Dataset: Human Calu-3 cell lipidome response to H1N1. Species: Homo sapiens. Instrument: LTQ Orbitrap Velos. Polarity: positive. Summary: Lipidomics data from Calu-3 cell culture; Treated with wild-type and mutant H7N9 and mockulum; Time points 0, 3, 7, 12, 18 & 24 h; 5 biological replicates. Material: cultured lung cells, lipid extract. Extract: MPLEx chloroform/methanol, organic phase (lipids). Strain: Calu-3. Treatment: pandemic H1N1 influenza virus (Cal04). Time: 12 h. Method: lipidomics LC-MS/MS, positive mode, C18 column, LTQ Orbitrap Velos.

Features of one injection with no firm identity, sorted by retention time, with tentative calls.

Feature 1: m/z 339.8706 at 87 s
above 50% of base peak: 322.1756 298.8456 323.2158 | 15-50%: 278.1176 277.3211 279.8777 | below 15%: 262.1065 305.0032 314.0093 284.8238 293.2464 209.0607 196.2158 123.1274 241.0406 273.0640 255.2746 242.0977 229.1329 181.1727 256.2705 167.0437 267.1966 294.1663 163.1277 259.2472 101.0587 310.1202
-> Reads as inorganic or metal-containing ion. A better scan would help confirm this. Confidence 0.77.

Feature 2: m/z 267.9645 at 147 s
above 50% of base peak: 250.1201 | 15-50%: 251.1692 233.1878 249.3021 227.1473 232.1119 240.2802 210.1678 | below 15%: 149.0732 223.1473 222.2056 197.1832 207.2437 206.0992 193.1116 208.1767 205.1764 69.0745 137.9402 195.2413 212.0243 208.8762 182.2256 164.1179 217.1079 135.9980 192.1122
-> Reads as inorganic or metal-containing ion. A better scan would help confirm this. Confidence 0.78.

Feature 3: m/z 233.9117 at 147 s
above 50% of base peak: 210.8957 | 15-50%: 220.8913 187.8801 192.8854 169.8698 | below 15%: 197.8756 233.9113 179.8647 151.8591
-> Reads as inorganic or metal-containing ion. Confidence 0.80.

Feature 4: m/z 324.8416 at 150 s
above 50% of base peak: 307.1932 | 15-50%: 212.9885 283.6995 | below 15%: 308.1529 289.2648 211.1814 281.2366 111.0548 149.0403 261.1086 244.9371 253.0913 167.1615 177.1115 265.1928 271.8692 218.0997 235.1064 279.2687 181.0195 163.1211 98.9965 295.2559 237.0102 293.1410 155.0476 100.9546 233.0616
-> Reads as inorganic or metal-containing ion. A better scan would help confirm this. Confidence 0.78.

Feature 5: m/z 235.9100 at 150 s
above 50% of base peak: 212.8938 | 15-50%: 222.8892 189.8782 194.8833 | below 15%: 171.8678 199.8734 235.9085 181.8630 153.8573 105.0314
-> Reads as inorganic or metal-containing ion. Confidence 0.80.

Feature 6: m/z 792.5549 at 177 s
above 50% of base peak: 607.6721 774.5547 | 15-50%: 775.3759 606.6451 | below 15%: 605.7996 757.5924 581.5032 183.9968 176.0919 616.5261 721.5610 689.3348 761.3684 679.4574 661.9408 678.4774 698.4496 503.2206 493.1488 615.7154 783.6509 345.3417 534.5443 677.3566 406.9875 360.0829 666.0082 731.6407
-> Best ion formula, uncertain: C45H79NO8P+. A better scan would help confirm this. Some main peaks are unassigned, so the spectrum may be mixed.

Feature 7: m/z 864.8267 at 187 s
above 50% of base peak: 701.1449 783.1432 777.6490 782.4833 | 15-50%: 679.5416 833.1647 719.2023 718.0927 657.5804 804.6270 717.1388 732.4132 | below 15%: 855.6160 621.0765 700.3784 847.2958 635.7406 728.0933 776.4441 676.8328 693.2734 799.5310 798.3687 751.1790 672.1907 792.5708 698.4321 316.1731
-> Best ion formula, uncertain: C55H108NO5+. The selected precursor is its M+2 isotope peak.

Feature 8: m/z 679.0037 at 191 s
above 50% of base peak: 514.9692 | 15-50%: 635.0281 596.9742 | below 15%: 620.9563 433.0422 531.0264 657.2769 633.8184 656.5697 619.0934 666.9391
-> Reads as inorganic or metal-containing ion. Confidence 0.65.

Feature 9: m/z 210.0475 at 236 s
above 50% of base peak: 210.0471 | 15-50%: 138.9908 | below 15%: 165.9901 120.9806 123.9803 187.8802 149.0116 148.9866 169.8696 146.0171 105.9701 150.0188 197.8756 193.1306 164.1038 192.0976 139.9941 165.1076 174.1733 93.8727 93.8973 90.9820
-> Probably not a sample metabolite as such: calcium adduct ion, CaC5H16NO3S+. Confidence 0.50.

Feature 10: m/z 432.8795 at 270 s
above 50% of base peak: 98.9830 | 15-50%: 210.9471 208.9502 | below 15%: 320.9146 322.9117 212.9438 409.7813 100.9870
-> Reads as inorganic or metal-containing ion. Confidence 0.80.

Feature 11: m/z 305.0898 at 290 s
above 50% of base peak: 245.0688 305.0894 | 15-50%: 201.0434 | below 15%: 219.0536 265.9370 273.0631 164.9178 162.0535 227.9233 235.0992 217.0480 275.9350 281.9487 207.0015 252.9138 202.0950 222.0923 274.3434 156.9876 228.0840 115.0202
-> Precursor loses C2H4O2 to 245.0688. Tentative formulas, best first: C11H18N2O6P+ 0.19.

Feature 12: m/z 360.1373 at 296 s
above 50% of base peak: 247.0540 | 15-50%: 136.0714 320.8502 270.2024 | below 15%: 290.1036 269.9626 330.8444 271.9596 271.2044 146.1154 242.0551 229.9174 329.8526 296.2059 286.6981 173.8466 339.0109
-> Tentative formulas, best first: C18H22N3O3S+ 0.12.

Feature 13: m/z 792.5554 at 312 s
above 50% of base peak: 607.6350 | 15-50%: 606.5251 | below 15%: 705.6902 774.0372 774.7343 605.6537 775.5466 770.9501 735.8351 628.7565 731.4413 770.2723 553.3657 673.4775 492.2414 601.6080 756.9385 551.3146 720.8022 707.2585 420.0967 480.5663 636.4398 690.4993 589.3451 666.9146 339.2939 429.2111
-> Best ion formula, uncertain: C45H79NO8P+. A better scan would help confirm this. Some main peaks are unassigned, so the spectrum may be mixed.

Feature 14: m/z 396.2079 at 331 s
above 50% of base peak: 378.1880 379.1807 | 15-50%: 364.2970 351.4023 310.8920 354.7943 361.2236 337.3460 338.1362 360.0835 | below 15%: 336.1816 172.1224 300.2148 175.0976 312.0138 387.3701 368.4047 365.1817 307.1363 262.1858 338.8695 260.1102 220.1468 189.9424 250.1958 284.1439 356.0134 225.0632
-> Precursor loses NH3 to 379.1807. Best ion formula, uncertain: C23H27FN3O2+. A better scan would help confirm this. Some main peaks are unassigned, so the spectrum may be mixed.

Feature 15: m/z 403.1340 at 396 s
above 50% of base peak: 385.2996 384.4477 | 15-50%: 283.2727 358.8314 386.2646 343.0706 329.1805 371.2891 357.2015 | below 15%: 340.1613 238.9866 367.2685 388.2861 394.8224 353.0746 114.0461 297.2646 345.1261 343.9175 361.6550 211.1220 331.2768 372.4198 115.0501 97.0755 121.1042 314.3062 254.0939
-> Low-mass fragments fit 115.0501 C4H7N2O2+, 97.0755 C5H9N2+.

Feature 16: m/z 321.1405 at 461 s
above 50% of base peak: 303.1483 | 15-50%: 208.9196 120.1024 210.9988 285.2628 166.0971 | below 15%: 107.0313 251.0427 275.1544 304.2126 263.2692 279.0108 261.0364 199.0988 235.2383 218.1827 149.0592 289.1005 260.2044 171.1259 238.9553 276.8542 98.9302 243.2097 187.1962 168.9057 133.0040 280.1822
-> Low-mass fragments fit 120.1024 C5H14NO2+.

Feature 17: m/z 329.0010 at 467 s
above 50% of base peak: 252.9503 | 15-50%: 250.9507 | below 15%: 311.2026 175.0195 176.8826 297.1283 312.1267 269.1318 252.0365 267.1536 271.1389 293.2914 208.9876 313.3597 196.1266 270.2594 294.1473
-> Likely formula C10H14N2O4S2 ([M+K]+, ion C10H14KN2O4S2+). Likely class: Benzene and substituted derivatives. A better scan would help confirm this. Confidence 0.93.

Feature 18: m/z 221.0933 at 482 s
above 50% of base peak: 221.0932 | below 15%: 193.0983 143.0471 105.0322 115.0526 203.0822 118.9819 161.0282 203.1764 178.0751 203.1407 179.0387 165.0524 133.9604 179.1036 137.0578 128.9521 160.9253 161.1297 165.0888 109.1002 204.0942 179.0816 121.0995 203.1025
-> Precursor loses H2O to 203.0822, CO to 193.0983, C6H6 to 143.0471.

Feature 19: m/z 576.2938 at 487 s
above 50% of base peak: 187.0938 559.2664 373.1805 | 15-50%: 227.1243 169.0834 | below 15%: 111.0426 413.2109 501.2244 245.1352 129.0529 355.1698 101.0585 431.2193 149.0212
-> Precursor loses NH3 to 559.2664.
